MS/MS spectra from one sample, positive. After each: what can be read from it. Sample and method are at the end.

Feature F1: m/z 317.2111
INTENSE at m/z 317.211 [precursor].
MODERATE at m/z 106.086 / 135.080 [C9H11O+] / 149.060 [C9H9O2+] / 191.107 [C12H15O2+].
FAINT at m/z 128.953 / 135.118 / 173.201 / 203.138 / 285.929 / 289.181 / 289.216 [C19H29O2+] / 299.237.
Tentative composition C20H29O3+. Estimated probability 0.89. Observed at 20.7 min.
Possible structures for C20H28O3 [M+H]+ (probability): CC(C)c1cc(C=O)c(C2(C)CCCC(C)(C)C2C=O)cc1O 0.19; other 0.81

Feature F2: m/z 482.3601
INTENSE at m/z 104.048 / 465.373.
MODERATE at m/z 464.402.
Composition C24H53NO6P+; not identified further. This scan alone may not settle the call. Observed at 20.9 min.

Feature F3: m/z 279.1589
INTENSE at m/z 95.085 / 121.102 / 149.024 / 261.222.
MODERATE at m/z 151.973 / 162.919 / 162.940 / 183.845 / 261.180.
Ion C16H23O4+, likely [M+H]+ of C16H22O4; structure open. Observed at 20.9 min.

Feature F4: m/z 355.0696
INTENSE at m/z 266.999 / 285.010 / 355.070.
Reads as siloxane background ion. Estimated probability 0.95. Observed at 21.0 min.

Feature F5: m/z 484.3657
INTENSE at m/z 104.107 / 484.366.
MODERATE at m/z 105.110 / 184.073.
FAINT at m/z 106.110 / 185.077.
Likely the lipid LPC O-16:0 (C24H52NO6P, [M+H]+). The selected precursor is its M+2 isotope peak. Estimated probability 0.83. Observed at 21.2 min.

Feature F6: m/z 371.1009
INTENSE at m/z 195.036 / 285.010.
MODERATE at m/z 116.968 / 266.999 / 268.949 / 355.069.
Reads as siloxane background ion. Estimated probability 0.95. Observed at 21.2 min.

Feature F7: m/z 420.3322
INTENSE at m/z 266.284 [C18H36N+].
MODERATE at m/z 171.138 [C10H19O2+].
Tentative composition C22H46NO6+. Estimated probability 0.65. Observed at 21.5 min.

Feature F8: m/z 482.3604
INTENSE at m/z 104.107 [C5H14NO+] / 421.209 / 482.360 [precursor].
MODERATE at m/z 167.980 / 184.073 [C5H15NO4P+].
Likely the lipid LPC O-16:0 (C24H52NO6P, [M+H]+). Estimated probability 0.77. Observed at 21.9 min.

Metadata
Species: Homo sapiens
MS platform: LTQ Orbitrap Velos
This injection: material: Calu-3 2B4 cells; method: lipidomics, positive mode; treatment: MERS-CoV expressing RFP infection; time: 0 hours
Project: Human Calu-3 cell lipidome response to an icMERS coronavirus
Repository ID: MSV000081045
